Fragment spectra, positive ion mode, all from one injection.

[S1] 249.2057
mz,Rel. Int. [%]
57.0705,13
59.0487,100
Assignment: C13H29O4+; most likely C13H28O4 as [M+H]+. No structure assigned. Estimated probability 0.76. Retention time: 315 s.
Fragment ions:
m/z 57.0705 C4H9+ (C9H20O4 lost)
m/z 59.0487 C3H7O+ (C10H22O3 lost)
Possible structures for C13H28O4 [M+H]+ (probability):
Tri(propylene glycol) butyl ether, CCCCOCC(C)OCC(C)OCC(C)O: 7%
1,3-diethoxy-2,2-bis(ethoxymethyl)propane, CCOCC(COCC)(COCC)COCC: 3%
not listed: 90%

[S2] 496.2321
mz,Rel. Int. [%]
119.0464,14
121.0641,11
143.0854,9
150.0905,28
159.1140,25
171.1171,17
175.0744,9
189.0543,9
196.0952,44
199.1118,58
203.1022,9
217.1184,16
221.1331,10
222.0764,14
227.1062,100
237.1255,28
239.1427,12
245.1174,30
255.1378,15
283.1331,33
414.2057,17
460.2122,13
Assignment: Ion formula probably C28H34NO7+. Estimated probability 0.76. Retention time: 318 s.
Fragment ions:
m/z 121.0641 C8H9O+
m/z 143.0854 C11H11+
m/z 150.0905 C9H12NO+
m/z 171.1171 C13H15+
m/z 175.0744 C11H11O2+
m/z 189.0543 C11H9O3+
m/z 199.1118 C14H15O+
m/z 221.1331 C17H17+
m/z 222.0764 C11H12NO4+
m/z 227.1062 C15H15O2+
m/z 237.1255 C17H17O+
m/z 239.1427 C17H19O+
m/z 245.1174 C15H17O3+
m/z 255.1378 C17H19O2+
m/z 283.1331 C18H19O3+
m/z 414.2057 C27H28NO3+ (CH6O4 lost)
m/z 460.2122 C28H30NO5+ (2 H2O lost)

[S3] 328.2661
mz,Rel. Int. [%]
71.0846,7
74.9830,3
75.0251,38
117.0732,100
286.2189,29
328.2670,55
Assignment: Mass differences fit C3H6 to 286.2189. By mass alone: 71.0846 C5H11+. Retention time: 320 s.

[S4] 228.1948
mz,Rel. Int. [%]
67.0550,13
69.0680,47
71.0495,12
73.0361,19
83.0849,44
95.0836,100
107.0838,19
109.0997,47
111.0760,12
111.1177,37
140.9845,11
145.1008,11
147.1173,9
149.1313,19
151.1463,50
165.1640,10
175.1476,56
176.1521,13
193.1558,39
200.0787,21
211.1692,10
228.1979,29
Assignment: By mass alone: 165.1640 C12H21+, 111.1177 C8H15+, 83.0849 C6H11+, 71.0495 C4H7O+, 67.0550 C5H7+. Retention time: 322 s.

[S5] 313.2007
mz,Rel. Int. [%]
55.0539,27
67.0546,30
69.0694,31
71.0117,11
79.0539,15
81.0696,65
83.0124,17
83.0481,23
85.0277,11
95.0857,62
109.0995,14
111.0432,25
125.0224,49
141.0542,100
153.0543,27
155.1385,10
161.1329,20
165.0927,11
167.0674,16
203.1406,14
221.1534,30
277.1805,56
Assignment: C17H29O5+; most likely C17H28O5 as [M+H]+. No structure assigned. Estimated probability 0.81. Retention time: 323 s.
Fragment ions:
m/z 55.0539 C4H7+
m/z 67.0546 C5H7+
m/z 69.0694 C5H9+
m/z 71.0117 C3H3O2+
m/z 79.0539 C6H7+
m/z 81.0696 C6H9+
m/z 83.0124 C4H3O2+
m/z 83.0481 C5H7O+
m/z 85.0277 C4H5O2+
m/z 95.0857 C7H11+
m/z 111.0432 C6H7O2+
m/z 125.0224 C6H5O3+ (C11H24O2 lost)
m/z 141.0542 C7H9O3+ (C10H20O2 lost)
m/z 153.0543 C8H9O3+ (C9H20O2 lost)
m/z 161.1329 C12H17+ (C5H12O5 lost)
m/z 221.1534 C14H21O2+ (C3H8O3 lost)
m/z 277.1805 C17H25O3+ (2 H2O lost)

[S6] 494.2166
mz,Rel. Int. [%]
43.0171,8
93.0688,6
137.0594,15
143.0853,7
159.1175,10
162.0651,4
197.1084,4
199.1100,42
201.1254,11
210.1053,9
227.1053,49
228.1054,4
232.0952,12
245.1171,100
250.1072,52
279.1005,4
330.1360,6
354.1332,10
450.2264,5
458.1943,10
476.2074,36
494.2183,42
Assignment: Ion formula probably C28H32NO7+. Estimated probability 0.79. Retention time: 324 s.
Fragment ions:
m/z 43.0171 C2H3O+
m/z 93.0688 C7H9+
m/z 137.0594 C8H9O2+
m/z 143.0853 C11H11+
m/z 159.1175 C12H15+
m/z 227.1053 C15H15O2+
m/z 232.0952 C13H14NO3+
m/z 245.1171 C15H17O3+
m/z 250.1072 C13H16NO4+
m/z 279.1005 C18H15O3+
m/z 354.1332 C20H20NO5+ (C8H12O2 lost)
m/z 450.2264 C27H32NO5+ (CO2 lost)
m/z 458.1943 C28H28NO5+ (2 H2O lost)
m/z 476.2074 C28H30NO6+ (H2O lost)
m/z 494.2183 C28H32NO7+ precursor

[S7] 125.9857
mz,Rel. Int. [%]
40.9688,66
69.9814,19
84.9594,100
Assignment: Probably not a sample metabolite as such: calcium adduct ion, CaC3H4NO2+. Estimated probability 0.75. Retention time: 334 s.

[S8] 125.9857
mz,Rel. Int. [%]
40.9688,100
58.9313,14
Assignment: Reads as inorganic or metal-containing ion. This scan alone may not settle the call. Estimated probability 0.72. Retention time: 336 s.

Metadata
Organism: Penicillium atrosanguineum
Acquired on: 6545 Q-TOF LC/MS
Preparation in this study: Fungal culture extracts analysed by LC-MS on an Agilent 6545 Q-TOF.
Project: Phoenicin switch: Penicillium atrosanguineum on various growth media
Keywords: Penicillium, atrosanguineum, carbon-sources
